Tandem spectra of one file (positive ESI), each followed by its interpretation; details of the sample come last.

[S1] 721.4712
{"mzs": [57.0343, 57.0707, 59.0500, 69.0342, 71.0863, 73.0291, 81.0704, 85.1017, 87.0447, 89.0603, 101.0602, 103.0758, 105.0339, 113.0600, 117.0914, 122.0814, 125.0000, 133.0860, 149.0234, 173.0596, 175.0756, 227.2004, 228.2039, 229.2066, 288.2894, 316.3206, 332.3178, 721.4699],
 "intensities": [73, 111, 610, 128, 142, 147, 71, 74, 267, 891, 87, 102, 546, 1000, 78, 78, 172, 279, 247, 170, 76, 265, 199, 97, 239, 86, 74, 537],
 "ann": ["C3H5O+", "C4H9+", "C3H7O+", "C4H5O+", "C5H11+", "C3H5O2+", "C6H9+", "C6H13+", "C4H7O2+", "C4H9O2+", "C5H9O2+", "C5H11O2+", "C7H5O+", "C6H9O2+", "C6H13O2+", "", "", "", "", "", "C11H11O2+", "C14H27O2+", "", "", "", "", "", "C35H70NaO13+ precursor"]}
Identity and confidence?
[M+Na]+ of C35H70O13; a weak lead is CCCCCCCCCCCC(=O)OCCOCCOCCOCCOCCOCCOCCOCCOCCOCCOCCOC or something close to it. Another ion of the same compound would help confirm this. Observed at 26.0 min.

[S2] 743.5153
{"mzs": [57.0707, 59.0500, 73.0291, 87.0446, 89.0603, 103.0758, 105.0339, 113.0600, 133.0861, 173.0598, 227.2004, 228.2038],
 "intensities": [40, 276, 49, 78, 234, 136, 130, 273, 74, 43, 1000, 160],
 "ann": ["C4H9+", "C3H7O+", "C3H5O2+", "C4H7O2+", "C4H9O2+", "C5H11O2+", "C7H5O+", "C6H9O2+", "", "", "C14H27O2+", ""]}
Annotation?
[M+H]+ of C37H74O14; a weak lead is CCCCCCCCCCCC(=O)OCCOCCOCCOCCOCCOCCOCCOCCOCCOCCOCCOCCOC or something close to it. Observed at 25.9 min.
Candidates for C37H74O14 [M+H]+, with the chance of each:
CCCCCCCCCCCC(=O)OCCOCCOCCOCCOCCOCCOCCOCCOCCOCCOCCOCCOC: 0.61
other: 0.39

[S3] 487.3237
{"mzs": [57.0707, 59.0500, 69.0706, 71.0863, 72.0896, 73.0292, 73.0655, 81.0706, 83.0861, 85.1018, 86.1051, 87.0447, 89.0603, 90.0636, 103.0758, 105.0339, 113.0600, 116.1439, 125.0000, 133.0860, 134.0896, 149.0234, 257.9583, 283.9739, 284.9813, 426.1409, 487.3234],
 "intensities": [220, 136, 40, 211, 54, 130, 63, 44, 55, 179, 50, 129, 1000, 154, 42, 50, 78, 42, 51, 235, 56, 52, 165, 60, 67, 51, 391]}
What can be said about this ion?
Low-mass fragments fit 89.0603 C4H9O2+, 87.0447 C4H7O2+, 85.1018 C6H13+, 83.0861 C6H11+, 73.0292 C3H5O2+, 71.0863 C5H11+, 59.0500 C3H7O+, 57.0707 C4H9+. Commonly read as 89.0603 (polyethylene glycol unit), though other structures fit. Formula candidates: C24H48NaO8+ (72% of fragment height); C26H47O8+ (69% of fragment height). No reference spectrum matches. Observed at 26.0 min.

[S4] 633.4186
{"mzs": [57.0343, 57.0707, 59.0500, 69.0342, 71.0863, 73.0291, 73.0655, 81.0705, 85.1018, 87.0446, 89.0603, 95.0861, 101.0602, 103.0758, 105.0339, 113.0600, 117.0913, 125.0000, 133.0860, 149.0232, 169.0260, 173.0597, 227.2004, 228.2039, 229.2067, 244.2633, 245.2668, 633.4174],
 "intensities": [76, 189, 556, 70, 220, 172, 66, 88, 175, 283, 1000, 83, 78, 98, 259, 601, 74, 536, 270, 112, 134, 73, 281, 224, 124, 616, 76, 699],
 "ann": ["C3H5O+", "C4H9+", "C3H7O+", "C4H5O+", "C5H11+", "C3H5O2+", "C4H9O+", "C6H9+", "C6H13+", "C4H7O2+", "C4H9O2+", "C7H11+", "C5H9O2+", "C5H11O2+", "C7H5O+", "C6H9O2+", "C6H13O2+", "", "", "", "", "", "C14H27O2+", "", "", "", "", "C31H62NaO11+ precursor"]}
What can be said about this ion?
[M+Na]+ of C31H62O11; a weak lead is CCCCCCCCCCCC(=O)OCCOCCOCCOCCOCCOCCOCCOCCOCCOC or something close to it. Another ion of the same compound would help confirm this. Observed at 25.9 min.

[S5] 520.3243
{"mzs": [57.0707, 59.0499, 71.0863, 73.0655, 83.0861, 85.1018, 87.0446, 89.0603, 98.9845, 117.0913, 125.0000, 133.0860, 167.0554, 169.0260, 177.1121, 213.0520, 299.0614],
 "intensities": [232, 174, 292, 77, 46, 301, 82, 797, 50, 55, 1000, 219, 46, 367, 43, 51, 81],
 "ann": ["C4H9+", "C3H7O+", "C5H11+", "C4H9O+", "C6H11+", "C6H13+", "C4H7O2+", "C4H9O2+", "H4O4P+", "C6H13O2+", "C2H6O4P+", "", "C5H11O6+", "C4H10O5P+", "C8H17O4+", "C6H14O6P+", ""]}
Which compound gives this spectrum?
Best ion formula, uncertain: C22H51NO10P+. Another ion of the same compound would help confirm this. Observed at 26.0 min.

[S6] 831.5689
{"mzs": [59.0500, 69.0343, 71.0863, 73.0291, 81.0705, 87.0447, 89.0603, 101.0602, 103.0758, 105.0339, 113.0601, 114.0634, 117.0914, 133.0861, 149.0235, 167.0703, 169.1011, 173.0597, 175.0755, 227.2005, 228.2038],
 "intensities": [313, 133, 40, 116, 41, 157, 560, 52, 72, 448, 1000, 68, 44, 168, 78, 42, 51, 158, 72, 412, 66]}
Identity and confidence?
Low-mass fragments fit 89.0603 C4H9O2+, 87.0447 C4H7O2+, 73.0291 C3H5O2+, 59.0500 C3H7O+. Commonly read as 89.0603 (polyethylene glycol unit), though other structures fit. No formula scored well. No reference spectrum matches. Observed at 25.9 min.

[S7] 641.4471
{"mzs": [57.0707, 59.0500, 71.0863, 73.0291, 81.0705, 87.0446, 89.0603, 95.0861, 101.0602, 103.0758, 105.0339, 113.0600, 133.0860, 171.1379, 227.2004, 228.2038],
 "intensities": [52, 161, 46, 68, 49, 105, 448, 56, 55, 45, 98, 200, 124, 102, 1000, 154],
 "ann": ["C4H9+", "C3H7O+", "C5H11+", "C3H5O2+", "C6H9+", "C4H7O2+", "C4H9O2+", "C7H11+", "C5H9O2+", "C5H11O2+", "C7H5O+", "C6H9O2+", "", "C10H19O2+", "C14H27O2+", ""]}
Annotation?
Best ion formula, uncertain: C32H65O12+. Observed at 26.0 min.
Candidates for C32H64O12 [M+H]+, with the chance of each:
CCCCCCCCCCCC(=O)OCCOCCOCCOCCOCCOCCOCCOCCOCCOCCO: 0.21
other: 0.79

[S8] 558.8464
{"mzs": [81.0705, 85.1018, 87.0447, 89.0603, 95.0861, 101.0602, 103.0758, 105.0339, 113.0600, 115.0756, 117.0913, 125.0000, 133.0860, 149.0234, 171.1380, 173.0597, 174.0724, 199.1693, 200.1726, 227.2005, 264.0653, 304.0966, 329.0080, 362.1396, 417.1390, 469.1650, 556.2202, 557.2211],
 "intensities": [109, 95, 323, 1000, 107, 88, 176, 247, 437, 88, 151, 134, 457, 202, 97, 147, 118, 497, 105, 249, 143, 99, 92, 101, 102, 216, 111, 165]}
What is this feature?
Low-mass fragments fit 89.0603 C4H9O2+, 87.0447 C4H7O2+, 85.1018 C6H13+, 81.0705 C6H9+. Commonly read as 89.0603 (polyethylene glycol unit), though other structures fit. No formula scored well. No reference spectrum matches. Observed at 26.0 min.

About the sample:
Sample origin: Theonella swinhoei
Acquired on: Q Exactive
Run details: strain: yellow chemotype
Dataset: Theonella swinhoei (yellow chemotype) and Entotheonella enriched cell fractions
